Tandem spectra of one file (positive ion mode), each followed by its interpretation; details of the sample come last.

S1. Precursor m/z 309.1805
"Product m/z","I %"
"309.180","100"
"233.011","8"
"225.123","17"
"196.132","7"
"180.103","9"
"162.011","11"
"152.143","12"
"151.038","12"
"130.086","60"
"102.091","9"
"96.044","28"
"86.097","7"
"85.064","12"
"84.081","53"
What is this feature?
Low-mass fragments fit 86.097 C5H12N+, 84.081 C5H10N+. Formula candidates: C16H25N2O4+ 0.48. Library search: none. RT 2.2 min.

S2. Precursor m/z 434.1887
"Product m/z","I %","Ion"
"434.188","82","C17H32N5O4S2+ precursor"
"417.158","8","C17H29N4O4S2+"
"416.180","12","C17H30N5O3S2+"
"392.180","14","C15H30N5O3S2+"
"347.160","14","C14H27N4O2S2+"
"323.159","18","C12H27N4O2S2+"
"306.127","11",""
"289.164","8",""
"257.196","8","C12H25N4O2+"
"202.070","8",""
"201.068","35",""
"169.096","61","C8H13N2O2+"
"140.068","100",""
"127.086","10","C6H11N2O+"
Best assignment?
Likely formula C17H31N5O4S2 ([M+H]+, ion C17H32N5O4S2+). A better scan would help confirm this. RT 0.5 min.

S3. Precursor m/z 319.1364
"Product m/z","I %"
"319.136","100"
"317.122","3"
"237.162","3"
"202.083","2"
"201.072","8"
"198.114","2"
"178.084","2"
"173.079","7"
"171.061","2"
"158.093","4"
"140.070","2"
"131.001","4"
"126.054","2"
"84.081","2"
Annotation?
Mass differences fit C6H10O4 to 173.079. Low-mass fragments fit 84.081 C5H10N+. Formula: undetermined. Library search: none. RT 0.4 min.

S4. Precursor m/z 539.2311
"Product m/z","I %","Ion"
"539.228","100","C28H32FN4O6+ precursor"
"521.218","4","C28H30FN4O5+"
"479.217","4","C27H31N2O6+"
"433.206","2",""
"421.162","3",""
"408.089","2","C22H15FNO6+"
"309.013","2",""
"301.128","10",""
"263.118","2",""
"262.130","2","C11H20NO6+"
Annotation?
Best ion formula, uncertain: C28H32FN4O6+. RT 2.1 min.
Ranked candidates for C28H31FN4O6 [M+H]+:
0.42 NC(=O)c1ccc(CNC(=O)c2nc(-c3ccc(F)cc3)n(CCC(O)CC(O)CC(=O)O)c2C2CC2)cc1
0.58 not listed

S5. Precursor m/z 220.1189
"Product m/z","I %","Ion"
"220.119","37","C10H14N5O+ precursor"
"202.108","15","C10H12N5+"
"187.085","3",""
"186.082","4",""
"185.081","4",""
"162.076","4","C7H8N5+"
"161.066","4",""
"160.062","47","C7H6N5+"
"149.064","6",""
"148.061","100","C6H6N5+"
"136.061","10","C5H6N5+"
"121.050","3",""
"119.035","9","C5H3N4+"
Identity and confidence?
Tentatively Zeatin, CC(=CCNc1nc[nH]c2ncnc1-2)CO (C10H13N5O, [M+H]+). RT 0.3 min.
Ranked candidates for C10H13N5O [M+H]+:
0.51 Zeatin, CC(=CCNc1nc[nH]c2ncnc1-2)CO
0.07 CC1(C)OC1CNc1ncnc2nc[nH]c12 (in silico)
0.04 3-ethyl-1-(7H-purin-6-yl)azetidin-3-ol, CCC1(O)CN(c2ncnc3nc[nH]c23)C1
0.38 not listed

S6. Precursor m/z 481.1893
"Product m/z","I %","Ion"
"481.190","100","C18H34NaO13+ precursor"
"479.201","2",""
"463.174","6","C18H32NaO12+"
"421.170","5",""
"361.141","2",""
"331.217","2",""
"319.141","3","C14H23O8+"
"302.132","2",""
"301.125","10","C12H22NaO7+"
"250.088","2",""
"217.104","9",""
"205.067","4","C6H14NaO6+"
"131.001","2",""
"128.072","2",""
What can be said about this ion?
Likely formula C18H34O13 ([M+Na]+, ion C18H34NaO13+). A better scan would help confirm this. RT 0.6 min.

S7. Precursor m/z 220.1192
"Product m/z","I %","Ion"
"220.119","28","C10H14N5O+ precursor"
"203.024","13",""
"202.109","4","C10H12N5+"
"185.082","4",""
"162.077","5","C7H8N5+"
"160.062","8","C7H6N5+"
"149.064","5",""
"148.061","100","C6H6N5+"
"138.054","5",""
"136.061","11","C5H6N5+"
"122.059","2",""
"121.052","6","C5H5N4+"
"119.035","9","C5H3N4+"
Which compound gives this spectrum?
Tentatively Zeatin, CC(=CCNc1nc[nH]c2ncnc1-2)CO (C10H13N5O, [M+H]+). RT 0.3 min.
Ranked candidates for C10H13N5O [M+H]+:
0.58 Zeatin, CC(=CCNc1nc[nH]c2ncnc1-2)CO
0.09 3-ethyl-1-(7H-purin-6-yl)azetidin-3-ol, CCC1(O)CN(c2ncnc3nc[nH]c23)C1
0.33 not listed

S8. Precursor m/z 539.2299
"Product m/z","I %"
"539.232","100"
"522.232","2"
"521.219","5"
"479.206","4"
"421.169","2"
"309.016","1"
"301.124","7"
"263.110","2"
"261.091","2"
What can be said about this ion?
Mass differences fit H2O to 521.219, C2H4O2 to 479.206. Formula candidates: C27H41O7P2+ 0.54. Top candidate: [M+H]+ of C27H40O7P2. Under C27H41O7P2+: fragments: 521.219 C27H39O6P2+, 479.206 C25H37O5P2+, 421.169 C22H31O4P2+, 261.091 C18H13O2+. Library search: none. RT 2.1 min.
